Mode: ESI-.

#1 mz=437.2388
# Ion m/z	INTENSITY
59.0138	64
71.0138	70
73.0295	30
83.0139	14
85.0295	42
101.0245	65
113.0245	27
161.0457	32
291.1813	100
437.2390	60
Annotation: Tentatively CCCCCCCCOC1OC(COC2OC(C)C(O)C(O)C2O)C(O)C(O)C1O or a related isomer (C20H38O10, [M-H]-). Class: Fatty Acyls. (p = 0.51). Energy setting: 27.5.
Assigned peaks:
- 59.0138 C2H3O2-
- 71.0138 C3H3O2-
- 73.0295 C3H5O2-
- 83.0139 C4H3O2-
- 85.0295 C4H5O2-
- 101.0245 C4H5O3-
- 113.0245 C5H5O3-
- 161.0457 C6H9O5-
- 291.1813 C14H27O6-
- 437.2390 precursor

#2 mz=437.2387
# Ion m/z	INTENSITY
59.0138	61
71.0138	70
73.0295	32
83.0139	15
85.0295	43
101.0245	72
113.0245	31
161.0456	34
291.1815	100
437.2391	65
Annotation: Tentatively CCCCCCCCOC1OC(COC2OC(C)C(O)C(O)C2O)C(O)C(O)C1O or a related isomer (C20H38O10, [M-H]-). Class: Fatty Acyls. (p = 0.51). Energy setting: 27.5.
Assigned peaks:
- 59.0138 C2H3O2-
- 71.0138 C3H3O2-
- 73.0295 C3H5O2-
- 83.0139 C4H3O2-
- 85.0295 C4H5O2-
- 101.0245 C4H5O3-
- 113.0245 C5H5O3-
- 161.0456 C6H9O5-
- 291.1815 C14H27O6-
- 437.2391 precursor

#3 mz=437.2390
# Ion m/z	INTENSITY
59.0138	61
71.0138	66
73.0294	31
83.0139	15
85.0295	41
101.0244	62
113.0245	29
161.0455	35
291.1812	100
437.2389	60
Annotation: Tentatively CCCCCCCCOC1OC(COC2OC(C)C(O)C(O)C2O)C(O)C(O)C1O or a related isomer (C20H38O10, [M-H]-). Class: Fatty Acyls. (p = 0.51). Energy setting: 27.5.
Assigned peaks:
- 59.0138 C2H3O2-
- 71.0138 C3H3O2-
- 73.0294 C3H5O2-
- 83.0139 C4H3O2-
- 85.0295 C4H5O2-
- 101.0244 C4H5O3-
- 113.0245 C5H5O3-
- 161.0455 C6H9O5-
- 291.1812 C14H27O6-
- 437.2389 precursor

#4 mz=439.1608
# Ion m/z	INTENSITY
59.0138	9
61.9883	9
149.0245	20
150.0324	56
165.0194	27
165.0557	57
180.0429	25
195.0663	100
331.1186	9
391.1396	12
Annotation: Tentatively COc1cc(C(O)C(CO)Oc2c(OC)cc(C(O)C(O)CO)cc2OC)ccc1O (C21H28O10, [M-H]-). (p = 0.64). Energy setting: 27.5.
Structure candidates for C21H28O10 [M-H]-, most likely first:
- COc1cc(C(O)C(CO)Oc2c(OC)cc(C(O)C(O)CO)cc2OC)ccc1O 0.64
- not listed 0.36
Assigned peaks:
- 59.0138 C2H3O2-
- 149.0245 C8H5O3-
- 150.0324 C8H6O3-•
- 165.0194 C8H5O4-
- 165.0557 C9H9O3-
- 180.0429 C9H8O4-•
- 195.0663 C10H11O4-
- 331.1186 C18H19O6-

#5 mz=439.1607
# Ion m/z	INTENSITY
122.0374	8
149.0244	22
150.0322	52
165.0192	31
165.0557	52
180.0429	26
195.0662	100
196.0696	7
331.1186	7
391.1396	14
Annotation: Tentatively COc1cc(C(O)C(CO)Oc2c(OC)cc(C(O)C(O)CO)cc2OC)ccc1O (C21H28O10, [M-H]-). (p = 0.64). Energy setting: 27.5.
Structure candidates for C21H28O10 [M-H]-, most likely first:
- COc1cc(C(O)C(CO)Oc2c(OC)cc(C(O)C(O)CO)cc2OC)ccc1O 0.64
- not listed 0.36
Assigned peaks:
- 149.0244 C8H5O3-
- 150.0322 C8H6O3-•
- 165.0192 C8H5O4-
- 165.0557 C9H9O3-
- 180.0429 C9H8O4-•
- 195.0662 C10H11O4-
- 331.1186 C18H19O6-

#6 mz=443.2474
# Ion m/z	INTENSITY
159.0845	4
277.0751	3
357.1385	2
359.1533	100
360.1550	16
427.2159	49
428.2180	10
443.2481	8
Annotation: Tentative formulas, best first: C23H39O6S- 0.86; C26H36ClN2O2- 0.13. If right, neutral C23H40O6S, [M-H]-. If C23H39O6S-: fragments: 427.2159 C22H35O6S-, 359.1533 C17H27O6S-, 159.0845 C8H15OS-. Energy setting: 27.5.

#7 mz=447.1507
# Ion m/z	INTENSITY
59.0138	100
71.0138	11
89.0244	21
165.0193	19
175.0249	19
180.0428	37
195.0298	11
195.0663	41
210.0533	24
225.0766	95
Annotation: Likely formula C17H24O10 ([M+CH3COO]-, ion C19H27O12-). (p = 0.86). Energy setting: 27.5.
Structure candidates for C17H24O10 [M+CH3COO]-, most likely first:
- COc1cc(C(=O)CCO)cc(OC)c1OC1OC(CO)C(O)C(O)C1O (in silico) 0.16
- COc1cc(C2OC2CO)cc(OC)c1OC1OC(CO)C(O)C(O)C1O 0.06
- not listed 0.78
Assigned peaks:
- 59.0138 C2H3O2-
- 71.0138 C3H3O2-
- 89.0244 C3H5O3-
- 165.0193 C8H5O4-
- 175.0249 C6H7O6-
- 180.0428 C9H8O4-•
- 195.0298 C9H7O5-
- 195.0663 C10H11O4-
- 210.0533 C10H10O5-•
- 225.0766 C11H13O5-

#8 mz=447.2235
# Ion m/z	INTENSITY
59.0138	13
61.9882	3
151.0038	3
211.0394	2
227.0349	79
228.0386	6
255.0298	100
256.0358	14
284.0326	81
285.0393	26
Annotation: Composition C21H35O10-; not identified further. Some main peaks are unassigned, so the spectrum may be mixed. Energy setting: 27.5.

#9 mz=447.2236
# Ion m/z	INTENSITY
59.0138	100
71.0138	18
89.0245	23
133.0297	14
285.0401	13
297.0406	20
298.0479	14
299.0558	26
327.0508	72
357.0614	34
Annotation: Composition C21H35O10-; not identified further. Energy setting: 27.5.

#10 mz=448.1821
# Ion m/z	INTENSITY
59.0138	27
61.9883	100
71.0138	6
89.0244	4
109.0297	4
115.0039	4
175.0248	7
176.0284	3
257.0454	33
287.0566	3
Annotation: By mass alone: 71.0138 C3H3O2-, 59.0138 C2H3O2-. Energy setting: 27.5.

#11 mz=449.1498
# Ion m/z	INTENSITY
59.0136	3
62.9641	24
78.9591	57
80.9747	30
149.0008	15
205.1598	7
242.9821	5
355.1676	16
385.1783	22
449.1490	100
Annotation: Likely formula C19H32O8P2 ([M-H]-, ion C19H31O8P2-). (p = 0.71). Energy setting: 27.5.
Assigned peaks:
- 59.0136 C2H3O2-
- 78.9591 O3P-
- 80.9747 H2O3P-
- 149.0008 C4H6O4P-
- 205.1598 C14H21O-
- 449.1490 precursor

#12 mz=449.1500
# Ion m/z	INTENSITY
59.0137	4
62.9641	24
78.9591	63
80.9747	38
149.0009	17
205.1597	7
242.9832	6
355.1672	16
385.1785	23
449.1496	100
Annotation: Likely formula C19H32O8P2 ([M-H]-, ion C19H31O8P2-). (p = 0.71). Energy setting: 27.5.
Assigned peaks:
- 59.0137 C2H3O2-
- 78.9591 O3P-
- 80.9747 H2O3P-
- 149.0009 C4H6O4P-
- 205.1597 C14H21O-
- 242.9832 C5H9O7P2-
- 449.1496 precursor

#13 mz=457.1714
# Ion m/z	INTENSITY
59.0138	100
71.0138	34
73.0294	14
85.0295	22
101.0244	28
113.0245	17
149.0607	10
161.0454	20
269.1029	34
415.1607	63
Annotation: Tentatively CC(=O)OC1C(OCc2ccccc2)OC(CO)C(O)C1OC1OC(C)C(O)C(O)C1O or a related isomer (C21H30O11, [M-H]-). Class: Organooxygen compounds. (p = 0.50). Energy setting: 27.5.
Assigned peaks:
- 59.0138 C2H3O2-
- 71.0138 C3H3O2-
- 73.0294 C3H5O2-
- 85.0295 C4H5O2-
- 101.0244 C4H5O3-
- 113.0245 C5H5O3-
- 149.0607 C9H9O2-
- 161.0454 C6H9O5-
- 269.1029 C13H17O6-

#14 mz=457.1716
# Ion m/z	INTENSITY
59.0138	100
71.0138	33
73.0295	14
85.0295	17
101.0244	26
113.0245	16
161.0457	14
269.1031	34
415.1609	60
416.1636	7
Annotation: Tentatively CC(=O)OC1C(OCc2ccccc2)OC(CO)C(O)C1OC1OC(C)C(O)C(O)C1O or a related isomer (C21H30O11, [M-H]-). Class: Organooxygen compounds. (p = 0.50). Energy setting: 27.5.
Assigned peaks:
- 59.0138 C2H3O2-
- 71.0138 C3H3O2-
- 73.0295 C3H5O2-
- 85.0295 C4H5O2-
- 101.0244 C4H5O3-
- 113.0245 C5H5O3-
- 161.0457 C6H9O5-
- 269.1031 C13H17O6-
- 415.1609 C19H27O10-

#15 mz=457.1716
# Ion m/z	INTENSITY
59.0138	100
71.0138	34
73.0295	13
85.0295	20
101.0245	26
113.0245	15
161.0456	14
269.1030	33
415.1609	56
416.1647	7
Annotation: Tentatively CC(=O)OC1C(OCc2ccccc2)OC(CO)C(O)C1OC1OC(C)C(O)C(O)C1O or a related isomer (C21H30O11, [M-H]-). Class: Organooxygen compounds. (p = 0.50). Energy setting: 27.5.
Assigned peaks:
- 59.0138 C2H3O2-
- 71.0138 C3H3O2-
- 73.0295 C3H5O2-
- 85.0295 C4H5O2-
- 101.0245 C4H5O3-
- 113.0245 C5H5O3-
- 161.0456 C6H9O5-
- 269.1030 C13H17O6-
- 415.1609 C19H27O10-

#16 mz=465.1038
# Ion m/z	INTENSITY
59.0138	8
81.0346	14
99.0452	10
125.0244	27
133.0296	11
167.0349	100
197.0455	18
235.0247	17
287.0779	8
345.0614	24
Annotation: Likely O=C1c2c(cc(O)c(C3OC(CO)C(O)C(O)C3O)c2O)OC(c2ccc(O)c(O)c2)C1O or a close isomer (C21H22O12, [M-H]-). Class: Flavonoids. (p = 0.90). Energy setting: 27.5.
Assigned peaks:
- 59.0138 C2H3O2-
- 81.0346 C5H5O-
- 99.0452 C5H7O2-
- 125.0244 C6H5O3-
- 133.0296 C8H5O2-
- 167.0349 C8H7O4-
- 197.0455 C9H9O5-
- 235.0247 C11H7O6-
- 287.0779 C12H15O8-

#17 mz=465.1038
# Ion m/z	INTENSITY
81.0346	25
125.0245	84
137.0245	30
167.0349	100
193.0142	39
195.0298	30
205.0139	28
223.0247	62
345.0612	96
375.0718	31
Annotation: Likely O=C1c2c(cc(O)c(C3OC(CO)C(O)C(O)C3O)c2O)OC(c2ccc(O)c(O)c2)C1O or a close isomer (C21H22O12, [M-H]-). Class: Flavonoids. (p = 0.86). Energy setting: 27.5.
Assigned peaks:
- 81.0346 C5H5O-
- 125.0245 C6H5O3-
- 137.0245 C7H5O3-
- 167.0349 C8H7O4-
- 193.0142 C9H5O5-
- 195.0298 C9H7O5-
- 223.0247 C10H7O6-

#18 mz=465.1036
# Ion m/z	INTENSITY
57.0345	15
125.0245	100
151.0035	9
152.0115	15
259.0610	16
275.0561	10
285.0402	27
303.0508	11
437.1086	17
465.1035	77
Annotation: Likely O=C1c2c(O)cc(O)cc2OC(c2ccc(O)c(OC3OC(CO)C(O)C(O)C3O)c2)C1O or a close isomer (C21H22O12, [M-H]-). Class: Flavonoids. (p = 0.71). Energy setting: 27.5.
Assigned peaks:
- 57.0345 C3H5O-
- 125.0245 C6H5O3-
- 152.0115 C7H4O4-•
- 259.0610 C14H11O5-
- 275.0561 C14H11O6-
- 465.1035 precursor

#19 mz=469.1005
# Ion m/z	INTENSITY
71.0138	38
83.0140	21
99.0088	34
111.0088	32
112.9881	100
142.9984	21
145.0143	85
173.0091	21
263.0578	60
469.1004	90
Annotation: By mass alone: 111.0088 C5H3O3-, 99.0088 C4H3O3-, 83.0140 C4H3O2-, 71.0138 C3H3O2-. Tentative formulas, best first: C21H17N4O9- 0.30. Energy setting: 27.5.

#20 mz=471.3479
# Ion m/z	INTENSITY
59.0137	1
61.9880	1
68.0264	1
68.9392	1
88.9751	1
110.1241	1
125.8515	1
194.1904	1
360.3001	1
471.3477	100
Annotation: Tentative composition C30H47O4-. Energy setting: 27.5.

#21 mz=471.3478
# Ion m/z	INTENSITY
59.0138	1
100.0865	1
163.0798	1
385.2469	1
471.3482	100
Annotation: Tentative composition C30H47O4-. Energy setting: 27.5.

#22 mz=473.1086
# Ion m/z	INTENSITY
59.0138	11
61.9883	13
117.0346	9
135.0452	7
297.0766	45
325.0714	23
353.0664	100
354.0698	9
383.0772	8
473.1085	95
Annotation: Composition C23H21O11-; not identified further. Energy setting: 27.5.

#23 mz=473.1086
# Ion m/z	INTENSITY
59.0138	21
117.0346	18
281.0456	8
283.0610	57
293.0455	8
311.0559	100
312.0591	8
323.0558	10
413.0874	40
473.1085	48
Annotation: Composition C23H21O11-; not identified further. Energy setting: 27.5.

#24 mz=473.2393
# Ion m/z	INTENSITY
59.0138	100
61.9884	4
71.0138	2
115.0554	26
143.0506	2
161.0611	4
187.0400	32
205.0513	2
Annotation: Tentative composition C23H37O10-. (p = 0.51). Energy setting: 27.5.
Assigned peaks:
- 59.0138 C2H3O2-
- 115.0554 C9H7-
- 161.0611 C10H9O2-
- 187.0400 C11H7O3-

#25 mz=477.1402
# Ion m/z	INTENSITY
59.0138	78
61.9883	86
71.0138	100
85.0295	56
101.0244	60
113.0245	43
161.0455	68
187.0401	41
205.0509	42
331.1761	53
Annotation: Tentative composition C23H25O11-. (p = 0.85). Energy setting: 27.5.
Assigned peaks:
- 59.0138 C2H3O2-
- 71.0138 C3H3O2-
- 85.0295 C4H5O2-
- 101.0244 C4H5O3-
- 113.0245 C5H5O3-
- 161.0455 C6H9O5-
- 187.0401 C11H7O3-
- 205.0509 C11H9O4-

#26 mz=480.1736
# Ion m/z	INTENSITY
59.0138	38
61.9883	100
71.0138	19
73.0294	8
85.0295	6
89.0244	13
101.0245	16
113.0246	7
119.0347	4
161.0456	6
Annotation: Tentative formulas, best first: C19H30NO13- 0.55. If C19H30NO13-: peaks explained: 161.0456 C6H9O5-, 119.0347 C4H7O4-, 113.0246 C5H5O3-, 101.0245 C4H5O3-, 89.0244 C3H5O3-, 85.0295 C4H5O2-, 73.0294 C3H5O2-, 71.0138 C3H3O2-, 59.0138 C2H3O2-. Energy setting: 27.5.

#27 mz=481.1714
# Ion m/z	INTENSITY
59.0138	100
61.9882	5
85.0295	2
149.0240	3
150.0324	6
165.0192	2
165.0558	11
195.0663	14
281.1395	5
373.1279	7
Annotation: Tentative composition C23H29O11-. (p = 0.81). Energy setting: 27.5.
Assigned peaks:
- 59.0138 C2H3O2-
- 165.0558 C9H9O3-
- 195.0663 C10H11O4-
- 281.1395 C15H21O5-

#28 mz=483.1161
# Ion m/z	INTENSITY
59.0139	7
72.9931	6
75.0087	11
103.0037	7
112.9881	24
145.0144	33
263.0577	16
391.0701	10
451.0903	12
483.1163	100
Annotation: Losses from the precursor: CH4O to 451.0903. By mass alone: 103.0037 C3H3O4-, 75.0087 C2H3O3-, 72.9931 C2HO3-, 59.0139 C2H3O2-. Tentative formulas, best first: C22H19N4O9- 0.13. Energy setting: 27.5.

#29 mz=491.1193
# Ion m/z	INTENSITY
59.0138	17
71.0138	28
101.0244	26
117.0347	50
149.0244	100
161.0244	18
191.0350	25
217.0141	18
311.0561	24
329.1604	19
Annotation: Tentative composition C23H23O12-. (p = 0.83). Energy setting: 27.5.
Assigned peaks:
- 59.0138 C2H3O2-
- 71.0138 C3H3O2-
- 101.0244 C4H5O3-
- 117.0347 C8H5O-
- 149.0244 C8H5O3-
- 161.0244 C9H5O3-
- 191.0350 C10H7O4-
- 311.0561 C17H11O6-

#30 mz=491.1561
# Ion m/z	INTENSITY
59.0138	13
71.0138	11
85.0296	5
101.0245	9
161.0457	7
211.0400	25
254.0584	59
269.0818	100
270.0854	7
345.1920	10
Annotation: Likely formula C22H24O9 ([M+CH3COO]-, ion C24H27O11-). (p = 0.80). Energy setting: 27.5.
Assigned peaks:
- 59.0138 C2H3O2-
- 71.0138 C3H3O2-
- 85.0296 C4H5O2-
- 101.0245 C4H5O3-
- 161.0457 C6H9O5-
- 211.0400 C13H7O3-
- 254.0584 C15H10O4-•
- 269.0818 C16H13O4-

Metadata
Species named by the depositors: Arundina graminifolia
MS platform: Q Exactive
Data set: Reference metabolome of Arundina graminifolia, several tissues, redundant spectra removed
